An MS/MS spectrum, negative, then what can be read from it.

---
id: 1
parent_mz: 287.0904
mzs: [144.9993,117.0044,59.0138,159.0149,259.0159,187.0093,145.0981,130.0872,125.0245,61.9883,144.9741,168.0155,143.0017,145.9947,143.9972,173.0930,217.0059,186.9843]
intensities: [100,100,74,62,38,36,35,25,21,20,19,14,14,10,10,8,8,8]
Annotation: Small ions: 173.0930 C7H13N2O3-, 145.0981 C6H13N2O2-, 130.0872 C6H12NO2-, 125.0245 C6H5O3-, 59.0138 C2H3O2-. CE 27.5.

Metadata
Study organism: Rostellularia procumbens
MS platform: Q Exactive
Study: Reference metabolome of Rostellularia procumbens, several tissues, redundant spectra removed
